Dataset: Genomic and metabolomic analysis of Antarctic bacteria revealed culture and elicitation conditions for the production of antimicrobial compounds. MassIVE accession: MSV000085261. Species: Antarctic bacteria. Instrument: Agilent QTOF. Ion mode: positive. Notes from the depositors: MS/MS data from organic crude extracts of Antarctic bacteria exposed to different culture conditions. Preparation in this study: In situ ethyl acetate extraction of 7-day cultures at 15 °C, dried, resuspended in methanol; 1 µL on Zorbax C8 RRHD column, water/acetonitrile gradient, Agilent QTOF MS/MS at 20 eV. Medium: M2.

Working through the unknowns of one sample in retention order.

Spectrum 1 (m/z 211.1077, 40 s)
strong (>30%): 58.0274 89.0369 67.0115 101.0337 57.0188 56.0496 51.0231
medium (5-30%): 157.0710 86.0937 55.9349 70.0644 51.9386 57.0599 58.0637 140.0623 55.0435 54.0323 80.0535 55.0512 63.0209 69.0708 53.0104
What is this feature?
Tentative composition C10H15N2O3+. A better scan would help confirm this. Confidence 0.79.
Peak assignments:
  51.0231 C4H3+
  54.0323 C3H4N+
  56.0496 C3H6N+
  58.0274 C2H4NO+
  58.0637 C3H8N+
  69.0708 C5H9+
  70.0644 C4H8N+
  89.0369 C7H5+
  101.0337 C3H5N2O2+

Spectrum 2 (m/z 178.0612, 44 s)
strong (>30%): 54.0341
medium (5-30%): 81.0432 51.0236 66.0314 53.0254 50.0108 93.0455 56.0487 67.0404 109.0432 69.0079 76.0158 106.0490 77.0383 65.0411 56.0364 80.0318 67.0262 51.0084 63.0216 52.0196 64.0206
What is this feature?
Tentative composition C8H8N3O2+. Confidence 0.59.
Peak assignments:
  51.0236 C4H3+
  52.0196 C3H2N+
  54.0341 C3H4N+
  63.0216 C5H3+
  69.0079 C2HN2O+
  77.0383 C6H5+
  81.0432 C4H5N2+
  93.0455 C5H5N2+

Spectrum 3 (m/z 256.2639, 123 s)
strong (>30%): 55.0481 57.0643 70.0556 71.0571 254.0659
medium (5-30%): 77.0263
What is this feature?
Composition C16H34NO+; not identified further. A better scan would help confirm this. Some main peaks are unassigned, so the spectrum may be mixed.

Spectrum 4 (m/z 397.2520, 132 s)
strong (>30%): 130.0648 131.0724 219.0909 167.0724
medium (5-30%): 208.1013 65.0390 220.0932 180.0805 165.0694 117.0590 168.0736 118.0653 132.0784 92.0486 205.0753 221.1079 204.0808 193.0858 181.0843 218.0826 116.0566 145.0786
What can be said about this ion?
Small ions: 130.0648 C9H8N+, 118.0653 C8H8N+, 65.0390 C5H5+. Possible markers: 130.0648 (indole methylene). No confident formula. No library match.

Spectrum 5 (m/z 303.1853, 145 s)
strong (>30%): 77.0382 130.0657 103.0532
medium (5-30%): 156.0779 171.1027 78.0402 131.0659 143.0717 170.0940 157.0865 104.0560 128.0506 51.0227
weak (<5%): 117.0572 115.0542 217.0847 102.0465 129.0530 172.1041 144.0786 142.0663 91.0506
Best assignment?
Tentative composition C21H23N2+. Likely class: Indoles and derivatives. Confidence 0.59.
Ranked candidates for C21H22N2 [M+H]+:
  0.21 3-[5-(1H-indol-3-yl)pentyl]-1H-indole, c1ccc2c(CCCCCc3c[nH]c4ccccc34)c[nH]c2c1
  0.04 C1=C(c2ccccc2)CC(CCc2cccc3[nH]ccc23)NC1
  0.75 not listed
Peak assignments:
  51.0227 C4H3+
  77.0382 C6H5+
  103.0532 C8H7+
  115.0542 C9H7+
  128.0506 C9H6N+
  130.0657 C9H8N+

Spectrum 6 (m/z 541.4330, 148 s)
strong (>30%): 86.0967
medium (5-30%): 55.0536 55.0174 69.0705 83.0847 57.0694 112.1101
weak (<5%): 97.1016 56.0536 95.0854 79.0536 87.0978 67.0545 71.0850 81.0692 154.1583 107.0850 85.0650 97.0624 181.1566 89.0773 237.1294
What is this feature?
Small ions: 112.1101 C7H14N+, 86.0967 C5H12N+, 83.0847 C6H11+, 69.0705 C5H9+, 57.0694 C4H9+, 55.0536 C4H7+, 55.0174 C3H3O+. Possible markers: 86.0967 (leucine or isoleucine immonium). Ranked ion formulas (unconfirmed): C34H57N2O3+ (score 0.11, explains 90%). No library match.

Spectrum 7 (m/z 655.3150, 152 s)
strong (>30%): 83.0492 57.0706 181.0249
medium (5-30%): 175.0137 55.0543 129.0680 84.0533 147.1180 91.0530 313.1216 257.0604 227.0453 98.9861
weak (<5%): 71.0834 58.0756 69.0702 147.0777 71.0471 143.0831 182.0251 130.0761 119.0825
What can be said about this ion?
Tentative composition C33H53O9P2+. Confidence 0.66.
Ranked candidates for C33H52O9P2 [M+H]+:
  0.13 CC(C)(C)c1ccc(OP(=O)(O)OCC2(CO)COP(=O)(Oc3ccc(C(C)(C)C)cc3C(C)(C)C)OC2)c(C(C)(C)C)c1 (in silico)
  0.87 not listed
Peak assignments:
  55.0543 C4H7+
  57.0706 C4H9+
  69.0702 C5H9+
  83.0492 C5H7O+
  91.0530 C7H7+
  129.0680 C10H9+
  147.1180 C11H15+
  175.0137 C6H8O4P+
  181.0249 C5H10O5P+
  227.0453 C10H12O4P+

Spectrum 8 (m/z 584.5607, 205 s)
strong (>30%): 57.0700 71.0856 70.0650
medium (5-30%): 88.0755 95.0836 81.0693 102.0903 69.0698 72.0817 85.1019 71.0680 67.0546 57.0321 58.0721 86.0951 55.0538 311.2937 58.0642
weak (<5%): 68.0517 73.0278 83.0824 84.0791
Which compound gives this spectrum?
Tentative composition C36H74NO4+. Confidence 0.81.
Peak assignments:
  55.0538 C4H7+
  57.0321 C3H5O+
  57.0700 C4H9+
  67.0546 C5H7+
  69.0698 C5H9+
  71.0856 C5H11+
  73.0278 C3H5O2+
  81.0693 C6H9+
  85.1019 C6H13+
  95.0836 C7H11+
  311.2937 C20H39O2+
